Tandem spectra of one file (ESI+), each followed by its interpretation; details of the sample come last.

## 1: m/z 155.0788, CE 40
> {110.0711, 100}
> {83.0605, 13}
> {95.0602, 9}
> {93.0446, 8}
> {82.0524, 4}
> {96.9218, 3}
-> Composition C5H12N2NaO2+; not identified further. This ion alone may not settle the call. The spectrum may be mixed. Eluted at 42 s.

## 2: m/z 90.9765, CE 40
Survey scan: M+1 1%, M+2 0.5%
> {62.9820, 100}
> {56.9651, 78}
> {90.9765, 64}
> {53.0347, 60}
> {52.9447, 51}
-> Likely inorganic or metal-containing ion. Eluted at 40 s.

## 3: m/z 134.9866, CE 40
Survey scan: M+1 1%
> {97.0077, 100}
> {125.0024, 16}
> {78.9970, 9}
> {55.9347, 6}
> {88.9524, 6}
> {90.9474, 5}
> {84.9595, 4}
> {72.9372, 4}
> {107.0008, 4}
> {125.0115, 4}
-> Likely inorganic or metal-containing ion. A better scan would help confirm this. Eluted at 35 s.

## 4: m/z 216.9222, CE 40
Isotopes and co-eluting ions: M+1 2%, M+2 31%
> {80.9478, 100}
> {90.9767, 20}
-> Likely salt cluster ion: C2O2ClF3Na3+. Eluted at 42 s.

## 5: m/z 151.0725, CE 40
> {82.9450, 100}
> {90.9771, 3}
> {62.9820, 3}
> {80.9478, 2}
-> Tentative composition C7H12NaO2+. This ion alone may not settle the call. Much of the strong signal is not assigned to this ion. The spectrum may be mixed. Eluted at 41 s.

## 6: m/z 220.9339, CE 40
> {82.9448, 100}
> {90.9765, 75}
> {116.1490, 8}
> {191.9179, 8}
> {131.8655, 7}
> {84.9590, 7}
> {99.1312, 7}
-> Likely inorganic or metal-containing ion. Eluted at 40 s.

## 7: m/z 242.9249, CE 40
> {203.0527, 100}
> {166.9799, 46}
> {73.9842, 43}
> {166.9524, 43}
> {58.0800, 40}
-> Likely salt cluster ion: C3H3O6Na3K+. A better scan would help confirm this. Eluted at 44 s.

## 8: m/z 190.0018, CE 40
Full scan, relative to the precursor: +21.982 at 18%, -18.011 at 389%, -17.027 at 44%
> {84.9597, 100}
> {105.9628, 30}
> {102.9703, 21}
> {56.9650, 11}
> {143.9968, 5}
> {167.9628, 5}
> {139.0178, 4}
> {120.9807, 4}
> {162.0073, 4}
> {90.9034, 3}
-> Likely inorganic or metal-containing ion. Eluted at 35 s.

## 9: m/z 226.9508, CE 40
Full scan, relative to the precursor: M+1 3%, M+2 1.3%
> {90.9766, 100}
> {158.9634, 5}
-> Likely salt cluster ion: C3HO4F3Na3+. Eluted at 39 s.

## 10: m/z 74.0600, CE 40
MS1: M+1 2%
> {74.0600, 100} C3H8NO+ precursor
> {56.0498, 81} C3H6N+ (H2O lost)
> {57.0338, 38} C3H5O+ (NH3 lost)
> {57.0451, 10}
-> Tentatively Aminoacetone, CC(=O)CN (C3H7NO, [M+H]+). Eluted at 44 s.
Candidates for C3H7NO [M+H]+, with the chance of each: Aminoacetone, CC(=O)CN 51% | other 49%

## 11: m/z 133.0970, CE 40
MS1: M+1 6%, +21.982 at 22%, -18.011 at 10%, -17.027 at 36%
> {70.0653, 100} C4H8N+ (CH5NO2 lost)
> {116.0704, 23} C5H10NO2+ (NH3 lost)
> {105.0031, 8}
> {123.0139, 4}
> {71.0685, 3}
> {115.0864, 3}
-> [M+H]+ of C5H12N2O2, probably Ornithine, NCCCC(N)C(=O)O. Eluted at 38 s.
Candidates for C5H12N2O2 [M+H]+, with the chance of each: Ornithine, NCCCC(N)C(=O)O 82% | other 18%

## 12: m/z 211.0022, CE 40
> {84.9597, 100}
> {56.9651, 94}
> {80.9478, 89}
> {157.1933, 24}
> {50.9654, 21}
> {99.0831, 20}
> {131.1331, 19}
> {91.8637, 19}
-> Likely inorganic or metal-containing ion. The spectrum may be mixed. Eluted at 37 s.

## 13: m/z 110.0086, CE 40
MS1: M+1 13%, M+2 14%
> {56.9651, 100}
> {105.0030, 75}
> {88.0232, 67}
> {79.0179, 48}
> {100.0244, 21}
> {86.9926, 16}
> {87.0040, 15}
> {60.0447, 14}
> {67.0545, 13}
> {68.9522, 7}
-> Likely magnesium adduct ion: MgC3H4NO2+. Eluted at 36 s.

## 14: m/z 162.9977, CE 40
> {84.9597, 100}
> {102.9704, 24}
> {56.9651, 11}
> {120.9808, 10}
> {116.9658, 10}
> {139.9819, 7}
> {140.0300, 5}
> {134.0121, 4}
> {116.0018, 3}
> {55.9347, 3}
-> Likely inorganic or metal-containing ion. The spectrum may be mixed. Eluted at 36 s.

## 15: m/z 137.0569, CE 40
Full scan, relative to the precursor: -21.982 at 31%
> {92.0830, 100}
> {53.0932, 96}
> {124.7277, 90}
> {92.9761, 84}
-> Composition C6H10NaO2+; not identified further. This ion alone may not settle the call. Much of the strong signal is not assigned to this ion. Eluted at 39 s.

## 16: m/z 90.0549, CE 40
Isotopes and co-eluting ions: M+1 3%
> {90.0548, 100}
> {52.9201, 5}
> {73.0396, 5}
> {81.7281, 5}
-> Composition C3H8NO2+; not identified further. A better scan would help confirm this. Eluted at 44 s.

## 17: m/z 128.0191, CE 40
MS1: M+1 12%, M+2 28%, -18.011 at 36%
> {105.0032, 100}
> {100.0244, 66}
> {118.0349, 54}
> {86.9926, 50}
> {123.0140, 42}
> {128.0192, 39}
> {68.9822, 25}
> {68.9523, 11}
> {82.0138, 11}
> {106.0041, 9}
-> Likely magnesium adduct ion: MgC3H6NO3+. Eluted at 36 s.

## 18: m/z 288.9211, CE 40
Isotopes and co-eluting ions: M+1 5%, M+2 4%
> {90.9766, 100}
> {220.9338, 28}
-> Likely inorganic or metal-containing ion. A better scan would help confirm this. Eluted at 38 s.

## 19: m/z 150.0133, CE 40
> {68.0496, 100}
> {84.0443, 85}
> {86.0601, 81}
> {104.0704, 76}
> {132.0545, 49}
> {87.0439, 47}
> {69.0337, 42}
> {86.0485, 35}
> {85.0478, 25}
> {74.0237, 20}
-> Likely inorganic or metal-containing ion. A better scan would help confirm this. The spectrum may be mixed. Eluted at 43 s.

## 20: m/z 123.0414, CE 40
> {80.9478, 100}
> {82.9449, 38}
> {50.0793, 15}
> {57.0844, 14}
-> Tentative composition C5H8NaO2+. This ion alone may not settle the call. Much of the strong signal is not assigned to this ion. The spectrum may be mixed. Eluted at 41 s.

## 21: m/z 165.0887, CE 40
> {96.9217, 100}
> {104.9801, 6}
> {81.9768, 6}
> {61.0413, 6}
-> Tentative composition C8H14NaO2+. This ion alone may not settle the call. Much of the strong signal is not assigned to this ion. The spectrum may be mixed. Eluted at 41 s.

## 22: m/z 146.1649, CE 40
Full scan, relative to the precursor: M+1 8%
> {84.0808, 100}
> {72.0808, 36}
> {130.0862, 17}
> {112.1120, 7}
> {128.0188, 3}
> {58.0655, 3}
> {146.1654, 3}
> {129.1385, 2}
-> C7H19N3, seen as [M+H]+; assigned to spermidine, NCCCCNCCCN. Much of the strong signal is not assigned to this ion. Eluted at 38 s.

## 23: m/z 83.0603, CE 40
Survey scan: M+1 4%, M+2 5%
> {56.0498, 100} C3H6N+ (HCN lost)
> {55.0546, 26}
> {83.0605, 17} C4H7N2+ precursor
> {55.0182, 5}
> {73.0652, 3}
-> Ion C4H7N2+, likely [M+H]+ of C4H6N2; structure open. Eluted at 44 s.
Candidates for C4H6N2 [M+H]+, with the chance of each: Fomepizole, Cc1cn[nH]c1 16% | 4-methylimidazole, Cc1cnc[nH]1 6% | N-methylpyrazole, Cn1cccn1 4% | other 74%

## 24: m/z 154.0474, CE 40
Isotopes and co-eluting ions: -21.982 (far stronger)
> {69.0336, 100} C4H5O+ (CH4NNaO2 lost)
> {154.0476, 58} C5H9NNaO3+ precursor
> {98.9841, 34}
> {57.0338, 25} C3H5O+ (C2H4NNaO2 lost)
> {126.0776, 22}
> {88.0392, 19} C3H6NO2+ (C2H3NaO lost)
> {97.9685, 15}
> {131.9315, 15}
-> Tentative composition C5H9NNaO3+. This ion alone may not settle the call. Eluted at 44 s.

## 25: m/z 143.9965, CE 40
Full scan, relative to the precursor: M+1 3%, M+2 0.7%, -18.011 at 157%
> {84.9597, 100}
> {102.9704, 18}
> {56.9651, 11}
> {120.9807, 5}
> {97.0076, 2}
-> Likely calcium adduct ion: CaC4H5N2Na+. Eluted at 37 s.

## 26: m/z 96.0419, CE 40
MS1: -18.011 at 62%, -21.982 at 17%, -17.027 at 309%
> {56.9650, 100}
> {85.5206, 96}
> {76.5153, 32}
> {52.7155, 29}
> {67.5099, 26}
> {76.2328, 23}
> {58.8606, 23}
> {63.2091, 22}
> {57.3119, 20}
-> Composition C3H7NNaO+; not identified further. This ion alone may not settle the call. Much of the strong signal is not assigned to this ion. Eluted at 39 s.

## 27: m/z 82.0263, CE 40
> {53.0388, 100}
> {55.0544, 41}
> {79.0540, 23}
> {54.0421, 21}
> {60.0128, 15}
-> Unknown. The spectrum may be mixed. Eluted at 43 s.

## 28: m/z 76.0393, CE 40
> {76.0393, 100} C2H6NO2+ precursor
> {58.0290, 62} C2H4NO+ (H2O lost)
> {57.0337, 16}
> {57.0532, 15}
> {59.0351, 8}
> {63.3690, 8}
> {56.9490, 7}
> {55.7684, 7}
-> Ion C2H6NO2+, likely [M+H]+ of C2H5NO2; structure open. Eluted at 43 s.
Candidates for C2H5NO2 [M+H]+, with the chance of each: Glycine, NCC(=O)O 34% | N,N-dihydroxyethenamine, C=CN(O)O 9% | Methyl carbamate, COC(N)=O 7% | Nitroethane, CC[N+](=O)[O-] 6% | other 44%

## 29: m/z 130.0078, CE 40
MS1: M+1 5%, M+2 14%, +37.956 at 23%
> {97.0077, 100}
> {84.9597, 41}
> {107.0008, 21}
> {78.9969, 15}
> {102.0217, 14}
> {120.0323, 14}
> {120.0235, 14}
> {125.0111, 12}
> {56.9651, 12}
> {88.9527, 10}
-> No annotation. Eluted at 36 s.

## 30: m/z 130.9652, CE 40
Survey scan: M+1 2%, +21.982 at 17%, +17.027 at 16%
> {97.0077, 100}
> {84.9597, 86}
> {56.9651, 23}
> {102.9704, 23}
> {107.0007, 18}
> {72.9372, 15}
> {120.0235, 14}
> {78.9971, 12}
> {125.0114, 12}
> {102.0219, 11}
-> Likely inorganic or metal-containing ion. Eluted at 35 s.

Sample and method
Organism: Canis lupus familiaris
Mass spectrometer: Thermo Q Exactive Orbitrap
Material: serum
Sample: chromatography: Reversed phase; ACE Excel 2 C18-PFP (100 x 2.1mm, 2um)
Project: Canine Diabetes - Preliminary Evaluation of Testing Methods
